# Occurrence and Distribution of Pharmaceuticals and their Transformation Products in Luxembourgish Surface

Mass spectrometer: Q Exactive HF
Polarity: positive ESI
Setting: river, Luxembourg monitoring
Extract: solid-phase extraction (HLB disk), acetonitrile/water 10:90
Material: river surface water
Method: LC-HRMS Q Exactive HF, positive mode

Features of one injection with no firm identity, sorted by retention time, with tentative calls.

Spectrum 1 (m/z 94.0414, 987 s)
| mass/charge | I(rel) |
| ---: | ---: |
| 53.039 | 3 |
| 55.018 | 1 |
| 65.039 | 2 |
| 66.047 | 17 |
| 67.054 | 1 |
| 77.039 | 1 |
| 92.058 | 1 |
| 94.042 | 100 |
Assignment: Neutral losses: CO to 66.047. Low-mass fragments fit 65.039 C5H5+, 55.018 C3H3O+, 53.039 C4H5+.

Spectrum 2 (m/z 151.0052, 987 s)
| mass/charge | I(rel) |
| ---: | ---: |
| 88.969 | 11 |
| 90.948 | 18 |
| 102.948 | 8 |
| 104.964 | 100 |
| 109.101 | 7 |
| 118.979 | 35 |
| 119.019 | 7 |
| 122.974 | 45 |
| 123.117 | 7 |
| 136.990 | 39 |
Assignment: Likely inorganic or metal-containing ion. Estimated probability 0.80.

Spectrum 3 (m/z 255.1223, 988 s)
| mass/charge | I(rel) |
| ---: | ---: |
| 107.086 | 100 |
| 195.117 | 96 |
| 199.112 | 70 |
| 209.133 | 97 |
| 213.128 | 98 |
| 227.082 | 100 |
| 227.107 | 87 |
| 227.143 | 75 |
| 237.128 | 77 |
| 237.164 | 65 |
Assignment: Best ion formula, uncertain: C13H19O5+. This scan alone may not settle the call.

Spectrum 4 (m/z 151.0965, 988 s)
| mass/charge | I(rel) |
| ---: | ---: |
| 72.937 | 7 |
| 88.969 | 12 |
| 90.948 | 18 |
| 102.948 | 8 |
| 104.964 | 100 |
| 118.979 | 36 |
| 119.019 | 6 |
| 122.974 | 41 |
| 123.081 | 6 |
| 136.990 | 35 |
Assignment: C6H15O4+; most likely C6H14O4 as [M+H]+. No structure assigned. Some main peaks are unassigned, so the spectrum may be mixed.

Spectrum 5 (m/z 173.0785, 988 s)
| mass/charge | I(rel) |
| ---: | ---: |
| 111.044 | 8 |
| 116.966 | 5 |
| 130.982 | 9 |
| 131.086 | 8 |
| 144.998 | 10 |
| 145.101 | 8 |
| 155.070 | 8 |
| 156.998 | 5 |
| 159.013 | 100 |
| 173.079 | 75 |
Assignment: Best ion formula, uncertain: C6H14NaO4+. This ion alone may not settle the call.

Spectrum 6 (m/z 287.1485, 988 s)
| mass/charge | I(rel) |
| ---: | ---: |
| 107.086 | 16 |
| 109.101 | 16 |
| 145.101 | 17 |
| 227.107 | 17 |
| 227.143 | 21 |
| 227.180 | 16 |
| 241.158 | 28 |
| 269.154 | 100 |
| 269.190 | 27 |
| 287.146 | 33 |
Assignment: Neutral losses: C6H12O6 to 107.086. Low-mass fragments fit 145.101 C11H13+, 109.101 C8H13+, 107.086 C8H11+.

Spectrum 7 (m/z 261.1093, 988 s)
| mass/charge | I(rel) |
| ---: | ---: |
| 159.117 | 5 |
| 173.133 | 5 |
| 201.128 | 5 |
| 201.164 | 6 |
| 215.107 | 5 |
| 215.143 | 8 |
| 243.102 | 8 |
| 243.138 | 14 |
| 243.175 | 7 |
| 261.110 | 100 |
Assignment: Best ion formula, uncertain: C13H18NaO4+. This scan alone may not settle the call.

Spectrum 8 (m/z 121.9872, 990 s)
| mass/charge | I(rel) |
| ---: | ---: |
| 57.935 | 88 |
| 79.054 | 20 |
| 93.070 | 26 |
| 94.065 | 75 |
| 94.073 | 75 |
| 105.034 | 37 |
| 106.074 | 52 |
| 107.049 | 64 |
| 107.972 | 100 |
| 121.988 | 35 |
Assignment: Unassigned.

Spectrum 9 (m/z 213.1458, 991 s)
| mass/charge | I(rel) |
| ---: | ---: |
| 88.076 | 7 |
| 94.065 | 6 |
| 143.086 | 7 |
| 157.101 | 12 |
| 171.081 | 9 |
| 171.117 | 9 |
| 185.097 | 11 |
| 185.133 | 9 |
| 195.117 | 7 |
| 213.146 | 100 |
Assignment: Best ion formula, uncertain: C10H22NaO3+. This ion alone may not settle the call.

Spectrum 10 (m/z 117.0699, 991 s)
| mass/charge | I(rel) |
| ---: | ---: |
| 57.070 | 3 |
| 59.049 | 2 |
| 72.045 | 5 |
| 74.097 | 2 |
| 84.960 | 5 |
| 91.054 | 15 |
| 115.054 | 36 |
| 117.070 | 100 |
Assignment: Composition C9H9+; not identified further.

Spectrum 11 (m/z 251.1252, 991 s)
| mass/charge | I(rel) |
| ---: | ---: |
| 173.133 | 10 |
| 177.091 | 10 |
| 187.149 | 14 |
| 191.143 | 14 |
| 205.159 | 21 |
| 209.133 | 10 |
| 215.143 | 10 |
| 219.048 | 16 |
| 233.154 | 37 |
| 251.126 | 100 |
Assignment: Composition C12H20NaO4+; not identified further. This ion alone may not settle the call.

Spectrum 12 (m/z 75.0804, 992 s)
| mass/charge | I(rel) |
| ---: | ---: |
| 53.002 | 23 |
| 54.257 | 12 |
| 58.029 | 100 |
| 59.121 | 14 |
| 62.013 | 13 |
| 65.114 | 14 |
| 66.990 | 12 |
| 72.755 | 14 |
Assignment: C4H11O+; most likely C4H10O as [M+H]+. No structure assigned.

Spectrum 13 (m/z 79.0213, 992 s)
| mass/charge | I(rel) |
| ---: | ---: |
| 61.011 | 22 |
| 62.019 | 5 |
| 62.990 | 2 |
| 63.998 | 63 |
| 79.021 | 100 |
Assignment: Neutral losses: H2O to 61.011. Dimethyl sulfoxide, C[S+](C)[O-]; C2H6OS, [M+H]+. No standard was run. Estimated probability 0.90.
Possible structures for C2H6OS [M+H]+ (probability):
90% Dimethyl sulfoxide, C[S+](C)[O-]
10% something else

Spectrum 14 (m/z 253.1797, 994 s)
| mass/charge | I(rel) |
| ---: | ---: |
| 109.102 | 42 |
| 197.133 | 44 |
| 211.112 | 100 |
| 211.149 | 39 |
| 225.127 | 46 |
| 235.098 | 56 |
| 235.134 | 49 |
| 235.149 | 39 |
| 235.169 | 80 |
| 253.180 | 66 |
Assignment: Neutral losses: H2O to 235.169. Composition C15H25O3+; not identified further. Estimated probability 0.99.

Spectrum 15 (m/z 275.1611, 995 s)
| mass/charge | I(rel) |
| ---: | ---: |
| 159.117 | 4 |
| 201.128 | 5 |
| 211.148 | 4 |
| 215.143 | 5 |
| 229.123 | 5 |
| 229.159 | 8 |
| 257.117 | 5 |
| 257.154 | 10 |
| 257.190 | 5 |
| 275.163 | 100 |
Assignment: No confident match or formula.
